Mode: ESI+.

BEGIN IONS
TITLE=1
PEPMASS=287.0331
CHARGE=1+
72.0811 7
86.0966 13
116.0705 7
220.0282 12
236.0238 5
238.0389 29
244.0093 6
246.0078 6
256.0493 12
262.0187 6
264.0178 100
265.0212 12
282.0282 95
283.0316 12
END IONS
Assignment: Fragments with one fitting formula: 86.0966 C5H12N+, 72.0811 C4H10N+. Elutes at 1.6 min.

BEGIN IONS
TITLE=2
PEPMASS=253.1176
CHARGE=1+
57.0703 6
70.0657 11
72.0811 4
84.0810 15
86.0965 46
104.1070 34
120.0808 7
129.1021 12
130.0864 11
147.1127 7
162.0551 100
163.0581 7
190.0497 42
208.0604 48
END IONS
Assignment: C12H17N2O4+; most likely C12H13NO4 as [M+NH4]+. No structure assigned. Elutes at 1.6 min.
Annotated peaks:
57.0703 = C4H9+
70.0657 = C4H8N+
84.0810 = C5H10N+
86.0965 = C5H12N+
120.0808 = C8H10N+
129.1021 = C6H13N2O+
130.0864 = C6H12NO2+
162.0551 = C9H8NO2+ loss of C3H9NO2
190.0497 = C10H8NO3+ loss of C2H9NO
208.0604 = C10H10NO4+ loss of C2H7N

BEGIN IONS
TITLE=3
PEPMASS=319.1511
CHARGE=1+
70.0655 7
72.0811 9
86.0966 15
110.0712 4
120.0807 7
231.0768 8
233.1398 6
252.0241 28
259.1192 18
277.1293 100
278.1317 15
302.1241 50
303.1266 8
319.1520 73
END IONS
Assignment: Tentative composition C14H19N6O3+. Elutes at 1.6 min.
Annotated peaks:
70.0655 = C4H8N+
72.0811 = C4H10N+
86.0966 = C5H12N+
120.0807 = C8H10N+
231.0768 = C12H11N2O3+ loss of C2H8N4
233.1398 = C12H17N4O+ loss of C2H2N2O2
259.1192 = C13H15N4O2+ loss of CH4N2O
277.1293 = C13H17N4O3+ loss of CH2N2
302.1241 = C14H16N5O3+ loss of NH3
319.1520 = C14H19N6O3+ (precursor)

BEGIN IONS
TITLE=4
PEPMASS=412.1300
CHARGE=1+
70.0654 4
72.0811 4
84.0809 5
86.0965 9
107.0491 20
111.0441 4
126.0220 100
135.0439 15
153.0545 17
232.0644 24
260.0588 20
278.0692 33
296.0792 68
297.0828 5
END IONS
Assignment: Tentative formulas, best first: C24H18N3O4+, score 0.35. Fragments with one fitting formula: 86.0965 C5H12N+. Elutes at 1.6 min.

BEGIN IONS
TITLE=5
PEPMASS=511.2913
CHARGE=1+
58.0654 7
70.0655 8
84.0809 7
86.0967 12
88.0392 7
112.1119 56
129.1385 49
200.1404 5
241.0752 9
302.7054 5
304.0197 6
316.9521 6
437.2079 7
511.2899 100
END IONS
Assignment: Tentative composition C28H39N4O5+. This ion alone may not settle the call. Elutes at 1.6 min.
Annotated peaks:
58.0654 = C3H8N+
70.0655 = C4H8N+
84.0809 = C5H10N+
86.0967 = C5H12N+
88.0392 = C3H6NO2+
112.1119 = C7H14N+
129.1385 = C7H17N2+
200.1404 = C9H18N3O2+
241.0752 = C17H9N2+
437.2079 = C25H29N2O5+ loss of C3H10N2
511.2899 = C28H39N4O5+ (precursor)

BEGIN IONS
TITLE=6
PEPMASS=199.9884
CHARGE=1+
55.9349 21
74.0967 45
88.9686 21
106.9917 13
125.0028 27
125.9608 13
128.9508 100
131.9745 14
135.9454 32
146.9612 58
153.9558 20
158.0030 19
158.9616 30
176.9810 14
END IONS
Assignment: Reads as iron adduct ion (FeC4H13O3Cl+). Elutes at 1.6 min.

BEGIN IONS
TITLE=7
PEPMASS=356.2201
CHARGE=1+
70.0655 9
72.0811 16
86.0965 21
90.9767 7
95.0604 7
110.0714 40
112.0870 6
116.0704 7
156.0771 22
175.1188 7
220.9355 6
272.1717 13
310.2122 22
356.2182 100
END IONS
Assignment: Tentative composition C17H30N3O5+. A better scan would help confirm this. Elutes at 1.6 min.
Annotated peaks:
70.0655 = C4H8N+
72.0811 = C4H10N+
86.0965 = C5H12N+
95.0604 = C5H7N2+
110.0714 = C5H8N3+
112.0870 = C5H10N3+
116.0704 = C5H10NO2+
156.0771 = C6H10N3O2+
310.2122 = C16H28N3O3+ loss of CH2O2
356.2182 = C17H30N3O5+ (precursor)

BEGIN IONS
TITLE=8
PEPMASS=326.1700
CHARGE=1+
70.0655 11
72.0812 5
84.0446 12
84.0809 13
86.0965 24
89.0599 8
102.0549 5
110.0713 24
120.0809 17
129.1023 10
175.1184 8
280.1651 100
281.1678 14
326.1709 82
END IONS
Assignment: C15H24N3O5+; most likely C15H23N3O5 as [M+H]+. No structure assigned. Elutes at 1.6 min.
Annotated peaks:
70.0655 = C4H8N+
72.0812 = C4H10N+
84.0446 = C4H6NO+
84.0809 = C5H10N+
86.0965 = C5H12N+
89.0599 = C4H9O2+
102.0549 = C4H8NO2+
110.0713 = C5H8N3+
120.0809 = C8H10N+
129.1023 = C6H13N2O+
280.1651 = C14H22N3O3+ loss of CH2O2
326.1709 = C15H24N3O5+ (precursor)

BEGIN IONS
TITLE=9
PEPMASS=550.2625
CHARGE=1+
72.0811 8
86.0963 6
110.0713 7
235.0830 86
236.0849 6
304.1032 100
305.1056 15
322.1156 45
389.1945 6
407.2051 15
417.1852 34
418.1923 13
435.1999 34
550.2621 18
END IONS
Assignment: C24H36N7O8+; most likely C24H35N7O8 as [M+H]+. No structure assigned. Class: Polypeptides. Elutes at 1.7 min.
Annotated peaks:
72.0811 = C4H10N+
86.0963 = C5H12N+
110.0713 = C5H8N3+
322.1156 = C13H16N5O5+
417.1852 = C16H27N5O8+•
418.1923 = C16H28N5O8+
550.2621 = C24H36N7O8+ (precursor)

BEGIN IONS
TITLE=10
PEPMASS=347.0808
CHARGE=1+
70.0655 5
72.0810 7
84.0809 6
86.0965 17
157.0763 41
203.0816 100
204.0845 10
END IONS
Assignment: Tentative formulas, best first: C15H15N4O4S+, score 0.41. Fragments with one fitting formula: 86.0965 C5H12N+, 84.0809 C5H10N+, 72.0810 C4H10N+. Elutes at 1.7 min.

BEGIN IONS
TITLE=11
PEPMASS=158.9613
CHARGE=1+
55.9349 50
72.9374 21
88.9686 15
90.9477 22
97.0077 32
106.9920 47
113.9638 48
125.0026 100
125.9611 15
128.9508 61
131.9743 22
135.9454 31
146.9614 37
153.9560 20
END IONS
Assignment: Reads as inorganic or metal-containing ion. Elutes at 1.8 min.

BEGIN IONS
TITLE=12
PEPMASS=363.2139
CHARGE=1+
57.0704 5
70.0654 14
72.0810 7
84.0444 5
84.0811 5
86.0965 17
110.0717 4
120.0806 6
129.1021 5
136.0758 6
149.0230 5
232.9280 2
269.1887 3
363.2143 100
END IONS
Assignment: Tentative formulas, best first: C16H31N2O7+, score 0.12. Fragments with one fitting formula: 120.0806 C8H10N+, 86.0965 C5H12N+, 84.0811 C5H10N+, 84.0444 C4H6NO+, 72.0810 C4H10N+, 70.0654 C4H8N+, 57.0704 C4H9+. Elutes at 1.8 min.

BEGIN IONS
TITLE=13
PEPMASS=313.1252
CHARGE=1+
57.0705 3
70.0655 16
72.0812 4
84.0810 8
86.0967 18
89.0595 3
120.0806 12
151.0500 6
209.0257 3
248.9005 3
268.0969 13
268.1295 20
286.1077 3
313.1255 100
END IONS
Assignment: Fragments with one fitting formula: 120.0806 C8H10N+, 89.0595 C4H9O2+, 86.0967 C5H12N+, 84.0810 C5H10N+, 72.0812 C4H10N+, 70.0655 C4H8N+, 57.0705 C4H9+. Elutes at 1.9 min.

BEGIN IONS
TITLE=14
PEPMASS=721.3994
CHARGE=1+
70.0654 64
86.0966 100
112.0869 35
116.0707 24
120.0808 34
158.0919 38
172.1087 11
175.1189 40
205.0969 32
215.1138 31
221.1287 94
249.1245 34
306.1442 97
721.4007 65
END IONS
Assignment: Tentative composition C32H53N10O9+. Elutes at 2.0 min.
Annotated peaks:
70.0654 = C4H8N+
86.0966 = C5H12N+
112.0869 = C5H10N3+
116.0707 = C5H10NO2+
120.0808 = C8H10N+
158.0919 = C6H12N3O2+
172.1087 = C7H14N3O2+
175.1189 = C6H15N4O2+
205.0969 = C11H13N2O2+
215.1138 = C8H15N4O3+
221.1287 = C12H17N2O2+
249.1245 = C13H17N2O3+
721.4007 = C32H53N10O9+ (precursor)
Ranked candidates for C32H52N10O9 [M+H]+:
CC(C)CC(NC(=O)C(C)NC(=O)CNC(=O)C(Cc1ccccc1)NC(=O)C(N)C(C)O)C(=O)NCC(=O)NC(CCCN=C(N)N)C(=O)O (in silico) 15%
other 85%

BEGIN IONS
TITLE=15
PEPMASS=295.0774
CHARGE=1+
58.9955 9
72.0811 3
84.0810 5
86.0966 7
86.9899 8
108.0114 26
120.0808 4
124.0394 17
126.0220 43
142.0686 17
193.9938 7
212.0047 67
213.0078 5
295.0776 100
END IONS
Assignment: C10H19N2O4S2+; most likely C10H18N2O4S2 as [M+H]+. No structure assigned. Class: Carboxylic acids and derivatives. Elutes at 2.0 min.
Annotated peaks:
58.9955 = C2H3S+
72.0811 = C4H10N+
84.0810 = C5H10N+
86.0966 = C5H12N+
86.9899 = C3H3OS+
108.0114 = C2H6NO2S+
120.0808 = C8H10N+
124.0394 = C6H6NO2+
126.0220 = C2H8NO3S+
142.0686 = C7H12NS+
193.9938 = C5H8NO3S2+
212.0047 = C5H10NO4S2+ loss of C5H9N
295.0776 = C10H19N2O4S2+ (precursor)
Ranked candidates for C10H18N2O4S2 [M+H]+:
CCC(C)C1=NC(C(=O)NCCS(=O)(=O)O)CS1 48%
other 52%

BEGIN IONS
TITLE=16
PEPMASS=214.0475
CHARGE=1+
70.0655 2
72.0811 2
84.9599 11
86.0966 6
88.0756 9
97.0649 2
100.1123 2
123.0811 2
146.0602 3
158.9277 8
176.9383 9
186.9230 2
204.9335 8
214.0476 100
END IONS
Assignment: Tentative composition C10H9NNaO3+. A better scan would help confirm this. Elutes at 2.0 min.

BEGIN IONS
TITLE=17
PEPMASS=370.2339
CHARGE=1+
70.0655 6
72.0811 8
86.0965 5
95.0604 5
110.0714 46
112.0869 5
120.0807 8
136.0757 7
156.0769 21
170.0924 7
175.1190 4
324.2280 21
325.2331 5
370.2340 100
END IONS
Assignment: Tentative composition C18H32N3O5+. Elutes at 2.1 min.
Annotated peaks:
70.0655 = C4H8N+
72.0811 = C4H10N+
86.0965 = C5H12N+
95.0604 = C5H7N2+
110.0714 = C5H8N3+
112.0869 = C5H10N3+
120.0807 = C8H10N+
136.0757 = C8H10NO+
156.0769 = C6H10N3O2+
170.0924 = C7H12N3O2+
324.2280 = C17H30N3O3+ loss of CH2O2
370.2340 = C18H32N3O5+ (precursor)

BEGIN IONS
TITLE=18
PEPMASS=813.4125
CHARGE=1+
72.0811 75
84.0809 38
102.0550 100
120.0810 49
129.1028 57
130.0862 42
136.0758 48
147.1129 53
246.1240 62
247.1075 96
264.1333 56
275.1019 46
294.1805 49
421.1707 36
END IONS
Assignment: Tentative composition C34H57N10O13+. This ion alone may not settle the call. Elutes at 2.1 min.
Annotated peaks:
72.0811 = C4H10N+
84.0809 = C5H10N+
102.0550 = C4H8NO2+
120.0810 = C8H10N+
129.1028 = C6H13N2O+
130.0862 = C6H12NO2+
136.0758 = C8H10NO+
147.1129 = C6H15N2O2+
246.1240 = C13H16N3O2+
247.1075 = C13H15N2O3+

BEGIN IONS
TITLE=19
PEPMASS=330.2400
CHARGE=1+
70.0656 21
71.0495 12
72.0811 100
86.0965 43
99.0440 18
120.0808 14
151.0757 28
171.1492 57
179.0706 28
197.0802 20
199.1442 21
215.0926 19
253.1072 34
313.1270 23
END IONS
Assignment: C16H32N3O4+; most likely C16H31N3O4 as [M+H]+. No structure assigned. A better scan would help confirm this. Elutes at 2.1 min.
Annotated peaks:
70.0656 = C4H8N+
71.0495 = C4H7O+
72.0811 = C4H10N+
86.0965 = C5H12N+
99.0440 = C5H7O2+
120.0808 = C8H10N+
151.0757 = C9H11O2+
171.1492 = C9H19N2O+
179.0706 = C10H11O3+
199.1442 = C10H19N2O2+
Ranked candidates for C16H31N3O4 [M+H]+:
Leu-Val-Val, CC(C)CC(N)C(=O)NC(C(=O)NC(C(=O)O)C(C)C)C(C)C 9%
Ile-Val-Val, CCC(C)C(N)C(=O)NC(C(=O)NC(C(=O)O)C(C)C)C(C)C 4%
Val-Ile-Val, CCC(C)C(NC(=O)C(N)C(C)C)C(=O)NC(C(=O)O)C(C)C 4%
Val-Leu-Val, CC(C)CC(NC(=O)C(N)C(C)C)C(=O)NC(C(=O)O)C(C)C 3%
other 80%

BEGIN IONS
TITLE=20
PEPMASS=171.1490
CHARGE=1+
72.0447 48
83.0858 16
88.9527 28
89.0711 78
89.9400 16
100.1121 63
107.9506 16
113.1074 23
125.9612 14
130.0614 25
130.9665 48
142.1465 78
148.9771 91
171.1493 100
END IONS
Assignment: C9H19N2O+; most likely C9H18N2O as [M+H]+. No structure assigned. Elutes at 2.1 min.
Annotated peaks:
72.0447 = C3H6NO+ loss of C6H13N
83.0858 = C6H11+ loss of C3H8N2O
89.0711 = C3H9N2O+ loss of C6H10
100.1121 = C6H14N+ loss of C3H5NO
113.1074 = C6H13N2+ loss of C3H6O
171.1493 = C9H19N2O+ (precursor)
Ranked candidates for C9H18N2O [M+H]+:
2-amino-N-cyclohexylpropanamide, CC(N)C(=O)NC1CCCCC1 20%
1-Cyclohexyl-3-ethylurea, CCNC(=O)NC1CCCCC1 8%
other 72%

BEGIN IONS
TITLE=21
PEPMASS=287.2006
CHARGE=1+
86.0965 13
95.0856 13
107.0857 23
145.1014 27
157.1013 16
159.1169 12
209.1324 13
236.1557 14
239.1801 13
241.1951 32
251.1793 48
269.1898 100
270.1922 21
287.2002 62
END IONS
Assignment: Neutral losses: H2O to 269.1898, 2 H2O to 251.1793, CH2O2 to 241.1951. Fragments with one fitting formula: 159.1169 C12H15+, 157.1013 C12H13+, 145.1014 C11H13+, 107.0857 C8H11+, 95.0856 C7H11+, 86.0965 C5H12N+. Elutes at 2.1 min.

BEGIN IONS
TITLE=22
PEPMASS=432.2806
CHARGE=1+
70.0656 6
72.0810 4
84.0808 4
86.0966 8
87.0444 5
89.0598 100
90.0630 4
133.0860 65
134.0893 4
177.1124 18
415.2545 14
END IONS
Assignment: [M+NH4]+ of C18H38O10, probably Nonaethylene glycol, OCCOCCOCCOCCOCCOCCOCCOCCOCCO. Elutes at 2.1 min.
Annotated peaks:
87.0444 = C4H7O2+
89.0598 = C4H9O2+ (*CCOCCO)
133.0860 = C6H13O3+ (*CCOCCOCCO)
177.1124 = C8H17O4+ (*CCOCCOCCOCCO)
415.2545 = C18H39O10+ loss of NH3
Ranked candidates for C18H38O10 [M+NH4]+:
Nonaethylene glycol, OCCOCCOCCOCCOCCOCCOCCOCCOCCO 86%
other 14%

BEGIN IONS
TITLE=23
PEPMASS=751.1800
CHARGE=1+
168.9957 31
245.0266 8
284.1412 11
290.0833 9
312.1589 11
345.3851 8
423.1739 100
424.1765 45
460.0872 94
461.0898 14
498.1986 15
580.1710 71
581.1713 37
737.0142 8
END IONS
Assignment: C37H39N2O9S3+; most likely C37H38N2O9S3 as [M+H]+. No structure assigned. Elutes at 2.1 min.
Annotated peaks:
168.9957 = C7H5O3S+
312.1589 = C19H22NO3+
423.1739 = C24H27N2O3S+
Ranked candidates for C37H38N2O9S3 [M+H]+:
CCN(Cc1cccc(S(=O)(=O)O)c1)c1ccc(C(c2ccc(N(CC)Cc3cccc(S(=O)(=O)O)c3)cc2)c2ccccc2S(=O)(=O)O)cc1 45%
CCN(Cc1ccccc1S(=O)(=O)O)c1ccc(C(c2ccc(N(CC)Cc3ccccc3S(=O)(=O)O)cc2)c2ccccc2S(=O)(=O)O)cc1 15%
CCN(Cc1cccc(S(=O)(=O)O)c1)c1ccc(C(c2ccc(N(CC)Cc3cccc(S(=O)(=O)O)c3)cc2)c2ccc(S(=O)(=O)O)cc2)cc1 8%
CCN(Cc1ccc(S(=O)(=O)O)cc1)c1ccc(C(c2ccc(N(CC)Cc3ccc(S(=O)(=O)O)cc3)cc2)c2ccccc2S(=O)(=O)O)cc1 6%
other 26%

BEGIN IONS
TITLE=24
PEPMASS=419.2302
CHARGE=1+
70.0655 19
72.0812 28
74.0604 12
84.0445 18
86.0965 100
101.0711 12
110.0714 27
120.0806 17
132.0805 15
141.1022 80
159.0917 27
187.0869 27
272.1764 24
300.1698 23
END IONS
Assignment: Tentative composition C21H31N4O5+. Elutes at 2.2 min.
Annotated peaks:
70.0655 = C4H8N+
72.0812 = C4H10N+
74.0604 = C3H8NO+
84.0445 = C4H6NO+
86.0965 = C5H12N+
101.0711 = C4H9N2O+
110.0714 = C5H8N3+
120.0806 = C8H10N+
132.0805 = C9H10N+
141.1022 = C7H13N2O+
159.0917 = C10H11N2+
187.0869 = C11H11N2O+
272.1764 = C16H22N3O+
300.1698 = C17H22N3O2+

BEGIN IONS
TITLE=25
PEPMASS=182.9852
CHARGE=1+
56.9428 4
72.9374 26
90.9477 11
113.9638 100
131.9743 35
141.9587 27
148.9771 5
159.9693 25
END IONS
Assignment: Reads as inorganic or metal-containing ion. Elutes at 2.2 min.

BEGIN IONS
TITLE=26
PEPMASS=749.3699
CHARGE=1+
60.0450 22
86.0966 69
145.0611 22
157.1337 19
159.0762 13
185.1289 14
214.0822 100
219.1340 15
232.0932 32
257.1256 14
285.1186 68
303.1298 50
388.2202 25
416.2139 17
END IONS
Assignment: Tentative composition C30H53N8O14+. Elutes at 2.2 min.
Annotated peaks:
60.0450 = C2H6NO+
86.0966 = C5H12N+
145.0611 = C5H9N2O3+
157.1337 = C8H17N2O+
159.0762 = C6H11N2O3+
185.1289 = C9H17N2O2+

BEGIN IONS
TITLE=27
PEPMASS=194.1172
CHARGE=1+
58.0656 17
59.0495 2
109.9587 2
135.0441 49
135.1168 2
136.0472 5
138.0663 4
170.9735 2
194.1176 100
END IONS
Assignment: C11H16NO2+; most likely C11H16NO2 as [M]+. No structure assigned. Elutes at 2.3 min.
Annotated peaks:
58.0656 = C3H8N+
59.0495 = C3H7O+
135.0441 = C8H7O2+ loss of C3H9N
135.1168 = C10H15+ loss of CHNO2
194.1176 = C11H16NO2+ (precursor)
Ranked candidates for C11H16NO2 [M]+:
(4-carboxyphenyl)methyl-trimethylazanium, C[N+](C)(C)Cc1ccc(C(=O)O)cc1 55%
(3-carboxyphenyl)methyl-trimethylazanium, C[N+](C)(C)Cc1cccc(C(=O)O)c1 6%
other 39%

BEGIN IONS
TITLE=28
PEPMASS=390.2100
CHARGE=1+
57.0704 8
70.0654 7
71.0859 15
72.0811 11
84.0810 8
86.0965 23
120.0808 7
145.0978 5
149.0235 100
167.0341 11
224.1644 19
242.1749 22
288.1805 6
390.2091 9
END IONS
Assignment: Tentative formulas, best first: C16H33NNaO8+, score 0.09. Fragments with one fitting formula: 120.0808 C8H10N+, 86.0965 C5H12N+, 84.0810 C5H10N+, 72.0811 C4H10N+, 71.0859 C5H11+, 70.0654 C4H8N+, 57.0704 C4H9+. Elutes at 2.3 min.

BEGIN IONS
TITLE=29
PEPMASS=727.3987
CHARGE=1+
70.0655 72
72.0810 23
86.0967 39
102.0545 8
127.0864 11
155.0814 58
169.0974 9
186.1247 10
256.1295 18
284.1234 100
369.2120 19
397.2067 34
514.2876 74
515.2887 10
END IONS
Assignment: Tentative composition C32H55N8O11+. Elutes at 2.3 min.
Annotated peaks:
70.0655 = C4H8N+
72.0810 = C4H10N+
86.0967 = C5H12N+
102.0545 = C4H8NO2+
127.0864 = C6H11N2O+
155.0814 = C7H11N2O2+
169.0974 = C8H13N2O2+
186.1247 = C8H16N3O2+
284.1234 = C12H18N3O5+
514.2876 = C23H40N5O8+

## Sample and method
Species: Mus musculus
Mass spectrometer: Q Exactive
Preparation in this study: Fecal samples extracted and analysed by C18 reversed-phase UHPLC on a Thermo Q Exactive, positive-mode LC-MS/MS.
This injection: material: feces; treatment: sleep disruption; method: C18 RP UHPLC, Q Exactive, positive mode; medium: high-fat diet; time: day 4 of sleep disruption; latitude and longitude as deposited: 42.06 N, 87.67 W; strain: C57BL/6N
Title: ONR MouseStudy
